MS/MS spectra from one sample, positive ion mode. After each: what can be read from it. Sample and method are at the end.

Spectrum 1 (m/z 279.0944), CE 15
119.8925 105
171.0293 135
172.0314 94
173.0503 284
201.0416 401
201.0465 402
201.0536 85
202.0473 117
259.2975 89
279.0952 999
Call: [M+H]+ of C18H15OP; best candidate, uncertain: Triphenylphosphine oxide, O=P(c1ccccc1)(c1ccccc1)c1ccccc1. tR 403 s.

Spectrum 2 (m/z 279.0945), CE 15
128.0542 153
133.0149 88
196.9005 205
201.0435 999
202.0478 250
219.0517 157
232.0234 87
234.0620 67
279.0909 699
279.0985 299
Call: [M+H]+ of C18H15OP; best candidate, uncertain: Triphenylphosphine oxide, O=P(c1ccccc1)(c1ccccc1)c1ccccc1. Likely class: Benzene and substituted derivatives. (p = 0.62). tR 404 s.
Structure candidates for C18H15OP [M+H]+, most likely first: Triphenylphosphine oxide, O=P(c1ccccc1)(c1ccccc1)c1ccccc1, p=62%; other, p=38%
Annotated peaks: 201.0435 C12H10OP+ (loss of C6H6); 279.0909 C18H16OP+ (precursor)

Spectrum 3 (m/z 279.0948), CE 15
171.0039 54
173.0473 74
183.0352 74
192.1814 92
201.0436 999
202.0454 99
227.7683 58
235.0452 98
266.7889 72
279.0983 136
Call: [M+H]+ of C18H15OP; best candidate, uncertain: Triphenylphosphine oxide, O=P(c1ccccc1)(c1ccccc1)c1ccccc1. Likely class: Benzene and substituted derivatives. (p = 0.62). tR 404 s.
Structure candidates for C18H15OP [M+H]+, most likely first: Triphenylphosphine oxide, O=P(c1ccccc1)(c1ccccc1)c1ccccc1, p=62%; other, p=38%
Annotated peaks: 201.0436 C12H10OP+ (loss of C6H6)

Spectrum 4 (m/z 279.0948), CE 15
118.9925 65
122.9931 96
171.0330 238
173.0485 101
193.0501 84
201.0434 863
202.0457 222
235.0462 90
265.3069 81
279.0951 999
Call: C18H16OP+; most likely C18H15OP as [M+H]+. No structure assigned. Likely class: Benzene and substituted derivatives. A better scan would help confirm this. (p = 0.93). tR 406 s.
Structure candidates for C18H15OP [M+H]+, most likely first: Triphenylphosphine oxide, O=P(c1ccccc1)(c1ccccc1)c1ccccc1, p=10%; other, p=90%
Annotated peaks: 201.0434 C12H10OP+ (loss of C6H6); 279.0951 C18H16OP+ (precursor)

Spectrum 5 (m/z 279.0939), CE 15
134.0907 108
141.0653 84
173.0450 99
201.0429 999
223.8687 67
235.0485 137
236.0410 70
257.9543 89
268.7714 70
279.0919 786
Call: Ion formula probably C18H16OP+. Much of the strong signal is not assigned to this ion. tR 407 s.

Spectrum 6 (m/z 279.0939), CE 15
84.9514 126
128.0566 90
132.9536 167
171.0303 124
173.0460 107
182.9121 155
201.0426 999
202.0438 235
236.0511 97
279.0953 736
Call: The ion is C18H16OP+. Much of the strong signal is not assigned to this ion. tR 407 s.

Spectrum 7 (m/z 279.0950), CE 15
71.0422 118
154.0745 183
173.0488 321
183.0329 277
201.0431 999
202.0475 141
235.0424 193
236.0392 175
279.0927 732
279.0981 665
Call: The ion is C18H16OP+. tR 408 s.

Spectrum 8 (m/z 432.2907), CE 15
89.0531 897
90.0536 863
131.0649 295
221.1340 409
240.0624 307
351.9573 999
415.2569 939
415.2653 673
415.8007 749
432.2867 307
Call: Neutral losses: NH3 to 415.2653. Formula: undetermined. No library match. tR 409 s.

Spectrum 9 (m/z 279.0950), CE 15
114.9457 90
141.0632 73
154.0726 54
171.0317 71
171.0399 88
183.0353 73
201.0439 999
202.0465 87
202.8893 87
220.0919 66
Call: C18H15OP, seen as [M+H]+; assigned to Triphenylphosphine oxide, O=P(c1ccccc1)(c1ccccc1)c1ccccc1. Likely class: Benzene and substituted derivatives. A better scan would help confirm this. (p = 0.93). tR 409 s.
Structure candidates for C18H15OP [M+H]+, most likely first: Triphenylphosphine oxide, O=P(c1ccccc1)(c1ccccc1)c1ccccc1, p=93%; other, p=7%
Annotated peaks: 201.0439 C12H10OP+ (piece *P(=O)(c1ccccc1)c1ccccc1)

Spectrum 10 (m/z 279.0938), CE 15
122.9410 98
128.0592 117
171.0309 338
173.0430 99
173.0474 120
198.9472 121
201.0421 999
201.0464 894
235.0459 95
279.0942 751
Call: The ion is C18H16OP+. A better scan would help confirm this. Much of the strong signal is not assigned to this ion. tR 411 s.

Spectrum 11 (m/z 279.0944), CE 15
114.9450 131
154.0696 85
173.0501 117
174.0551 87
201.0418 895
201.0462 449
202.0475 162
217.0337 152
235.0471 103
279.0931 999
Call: Ion formula probably C18H16OP+. tR 412 s.

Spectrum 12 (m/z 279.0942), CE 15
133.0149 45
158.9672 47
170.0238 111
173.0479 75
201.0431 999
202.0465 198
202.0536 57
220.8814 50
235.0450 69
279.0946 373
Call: The ion is C18H16OP+. A better scan would help confirm this. Much of the strong signal is not assigned to this ion. tR 414 s.

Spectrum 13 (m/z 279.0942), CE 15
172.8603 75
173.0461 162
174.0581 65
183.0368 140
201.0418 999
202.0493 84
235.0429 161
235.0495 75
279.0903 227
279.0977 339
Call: [M+H]+ of C18H15OP; best candidate, uncertain: Triphenylphosphine oxide, O=P(c1ccccc1)(c1ccccc1)c1ccccc1. Much of the strong signal is not assigned to this ion. tR 414 s.

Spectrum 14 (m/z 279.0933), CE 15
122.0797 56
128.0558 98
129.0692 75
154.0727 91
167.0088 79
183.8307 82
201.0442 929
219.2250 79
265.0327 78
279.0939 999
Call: [M+H]+ of C18H15OP; best candidate, uncertain: Triphenylphosphine oxide, O=P(c1ccccc1)(c1ccccc1)c1ccccc1. Likely class: Benzene and substituted derivatives. (p = 0.62). tR 415 s.
Structure candidates for C18H15OP [M+H]+, most likely first: Triphenylphosphine oxide, O=P(c1ccccc1)(c1ccccc1)c1ccccc1, p=62%; other, p=38%
Annotated peaks: 201.0442 C12H10OP+ (loss of C6H6); 279.0939 C18H16OP+ (precursor)

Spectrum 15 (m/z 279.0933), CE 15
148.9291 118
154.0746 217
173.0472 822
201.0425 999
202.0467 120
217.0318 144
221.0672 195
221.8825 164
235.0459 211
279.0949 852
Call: Ion formula probably C18H16OP+. Much of the strong signal is not assigned to this ion. tR 415 s.

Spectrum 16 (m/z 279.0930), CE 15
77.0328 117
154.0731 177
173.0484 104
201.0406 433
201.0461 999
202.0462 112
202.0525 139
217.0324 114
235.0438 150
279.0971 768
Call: The ion is C18H16OP+. A better scan would help confirm this. tR 415 s.

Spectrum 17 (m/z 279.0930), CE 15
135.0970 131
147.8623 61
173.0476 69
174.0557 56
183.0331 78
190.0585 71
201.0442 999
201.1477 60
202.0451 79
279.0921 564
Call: [M+H]+ of C18H15OP; best candidate, uncertain: Triphenylphosphine oxide, O=P(c1ccccc1)(c1ccccc1)c1ccccc1. A better scan would help confirm this. (p = 0.58). tR 416 s.
Structure candidates for C18H15OP [M+H]+, most likely first: Triphenylphosphine oxide, O=P(c1ccccc1)(c1ccccc1)c1ccccc1, p=58%; other, p=42%
Annotated peaks: 201.0442 C12H10OP+ (loss of C6H6); 279.0921 C18H16OP+ (precursor)

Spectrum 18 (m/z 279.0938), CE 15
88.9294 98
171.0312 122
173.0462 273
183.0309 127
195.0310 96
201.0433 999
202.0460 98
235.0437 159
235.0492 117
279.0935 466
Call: C18H15OP, seen as [M+H]+; assigned to Triphenylphosphine oxide, O=P(c1ccccc1)(c1ccccc1)c1ccccc1. Likely class: Benzene and substituted derivatives. A better scan would help confirm this. (p = 0.93). tR 416 s.
Structure candidates for C18H15OP [M+H]+, most likely first: Triphenylphosphine oxide, O=P(c1ccccc1)(c1ccccc1)c1ccccc1, p=93%; other, p=7%
Annotated peaks: 201.0433 C12H10OP+ (piece *P(=O)(c1ccccc1)c1ccccc1); 279.0935 C18H16OP+ (precursor)

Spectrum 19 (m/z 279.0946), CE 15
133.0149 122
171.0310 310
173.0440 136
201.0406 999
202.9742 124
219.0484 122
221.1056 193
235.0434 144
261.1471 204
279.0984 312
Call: Ion formula probably C18H16OP+. Much of the strong signal is not assigned to this ion. tR 417 s.

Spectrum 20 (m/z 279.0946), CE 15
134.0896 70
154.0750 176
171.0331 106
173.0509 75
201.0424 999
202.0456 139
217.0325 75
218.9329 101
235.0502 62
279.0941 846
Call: Ion formula probably C18H16OP+. Much of the strong signal is not assigned to this ion. tR 419 s.

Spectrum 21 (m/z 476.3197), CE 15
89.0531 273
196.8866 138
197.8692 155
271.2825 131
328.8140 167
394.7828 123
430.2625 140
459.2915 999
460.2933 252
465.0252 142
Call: Neutral losses: NH3 to 459.2915. Formula: undetermined. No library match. tR 419 s.

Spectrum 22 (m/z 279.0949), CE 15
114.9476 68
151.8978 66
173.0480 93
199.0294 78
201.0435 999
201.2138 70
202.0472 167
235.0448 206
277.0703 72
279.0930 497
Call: [M+H]+ of C18H15OP; best candidate, uncertain: Triphenylphosphine oxide, O=P(c1ccccc1)(c1ccccc1)c1ccccc1. Likely class: Benzene and substituted derivatives. (p = 0.62). tR 423 s.
Structure candidates for C18H15OP [M+H]+, most likely first: Triphenylphosphine oxide, O=P(c1ccccc1)(c1ccccc1)c1ccccc1, p=62%; other, p=38%
Annotated peaks: 199.0294 C12H8OP+ (loss of C6H8); 201.0435 C12H10OP+ (loss of C6H6); 279.0930 C18H16OP+ (precursor)

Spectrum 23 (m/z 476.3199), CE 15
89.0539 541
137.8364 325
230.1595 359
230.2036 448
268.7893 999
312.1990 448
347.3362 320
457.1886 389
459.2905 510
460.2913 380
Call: Neutral losses: NH3 to 459.2905. Formula: undetermined. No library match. tR 423 s.

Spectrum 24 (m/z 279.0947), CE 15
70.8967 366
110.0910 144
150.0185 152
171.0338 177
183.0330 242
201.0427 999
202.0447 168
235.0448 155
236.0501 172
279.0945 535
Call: Ion formula probably C18H16OP+. Much of the strong signal is not assigned to this ion. tR 424 s.

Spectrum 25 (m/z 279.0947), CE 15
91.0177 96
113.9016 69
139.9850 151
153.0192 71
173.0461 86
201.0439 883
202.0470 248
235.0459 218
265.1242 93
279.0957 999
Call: [M+H]+ of C18H15OP; best candidate, uncertain: Triphenylphosphine oxide, O=P(c1ccccc1)(c1ccccc1)c1ccccc1. (p = 0.62). tR 424 s.
Structure candidates for C18H15OP [M+H]+, most likely first: Triphenylphosphine oxide, O=P(c1ccccc1)(c1ccccc1)c1ccccc1, p=62%; other, p=38%
Annotated peaks: 201.0439 C12H10OP+ (loss of C6H6)

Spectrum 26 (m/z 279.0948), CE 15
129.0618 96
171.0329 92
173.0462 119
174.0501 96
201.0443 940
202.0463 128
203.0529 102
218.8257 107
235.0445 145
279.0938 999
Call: [M+H]+ of C18H15OP; best candidate, uncertain: Triphenylphosphine oxide, O=P(c1ccccc1)(c1ccccc1)c1ccccc1. Likely class: Benzene and substituted derivatives. (p = 0.62). tR 425 s.
Structure candidates for C18H15OP [M+H]+, most likely first: Triphenylphosphine oxide, O=P(c1ccccc1)(c1ccccc1)c1ccccc1, p=62%; other, p=38%
Annotated peaks: 201.0443 C12H10OP+ (loss of C6H6); 279.0938 C18H16OP+ (precursor)

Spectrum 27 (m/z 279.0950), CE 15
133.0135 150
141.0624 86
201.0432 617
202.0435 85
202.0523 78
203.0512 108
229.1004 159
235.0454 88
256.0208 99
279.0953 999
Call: The ion is C18H16OP+. A better scan would help confirm this. tR 426 s.

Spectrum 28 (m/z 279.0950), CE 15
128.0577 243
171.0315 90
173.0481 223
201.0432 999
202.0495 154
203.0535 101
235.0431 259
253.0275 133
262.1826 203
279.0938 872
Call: [M+H]+ of C18H15OP; best candidate, uncertain: Triphenylphosphine oxide, O=P(c1ccccc1)(c1ccccc1)c1ccccc1. tR 426 s.

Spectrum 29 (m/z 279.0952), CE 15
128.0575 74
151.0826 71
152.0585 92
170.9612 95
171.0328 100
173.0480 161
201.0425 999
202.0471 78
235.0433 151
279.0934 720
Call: Ion formula probably C18H16OP+. Much of the strong signal is not assigned to this ion. tR 427 s.

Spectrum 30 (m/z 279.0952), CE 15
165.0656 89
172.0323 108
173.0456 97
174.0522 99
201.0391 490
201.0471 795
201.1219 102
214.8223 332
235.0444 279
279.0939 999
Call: The ion is C18H16OP+. A better scan would help confirm this. tR 427 s.

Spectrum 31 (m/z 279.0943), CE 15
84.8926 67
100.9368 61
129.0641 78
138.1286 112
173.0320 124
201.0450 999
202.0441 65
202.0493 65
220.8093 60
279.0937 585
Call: [M+H]+ of C18H15OP; best candidate, uncertain: Triphenylphosphine oxide, O=P(c1ccccc1)(c1ccccc1)c1ccccc1. Likely class: Benzene and substituted derivatives. (p = 0.62). tR 427 s.
Structure candidates for C18H15OP [M+H]+, most likely first: Triphenylphosphine oxide, O=P(c1ccccc1)(c1ccccc1)c1ccccc1, p=62%; other, p=38%
Annotated peaks: 201.0450 C12H10OP+ (loss of C6H6); 279.0937 C18H16OP+ (precursor)

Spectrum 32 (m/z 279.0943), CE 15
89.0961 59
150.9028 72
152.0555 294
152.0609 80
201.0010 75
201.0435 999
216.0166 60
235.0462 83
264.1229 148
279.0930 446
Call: [M+H]+ of C18H15OP; best candidate, uncertain: Triphenylphosphine oxide, O=P(c1ccccc1)(c1ccccc1)c1ccccc1. Likely class: Benzene and substituted derivatives. (p = 0.62). tR 428 s.
Structure candidates for C18H15OP [M+H]+, most likely first: Triphenylphosphine oxide, O=P(c1ccccc1)(c1ccccc1)c1ccccc1, p=62%; other, p=38%
Annotated peaks: 201.0435 C12H10OP+ (loss of C6H6); 279.0930 C18H16OP+ (precursor)

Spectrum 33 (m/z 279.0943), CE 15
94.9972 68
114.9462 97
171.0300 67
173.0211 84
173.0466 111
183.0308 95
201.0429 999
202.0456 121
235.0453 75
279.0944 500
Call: Ion formula probably C18H16OP+. A better scan would help confirm this. Much of the strong signal is not assigned to this ion. tR 428 s.

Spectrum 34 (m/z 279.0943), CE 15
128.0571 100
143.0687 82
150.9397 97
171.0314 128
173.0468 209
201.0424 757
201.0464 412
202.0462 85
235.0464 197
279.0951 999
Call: Ion formula probably C18H16OP+. tR 428 s.

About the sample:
Mass spectrometer: Waters SYNAPT G2-S
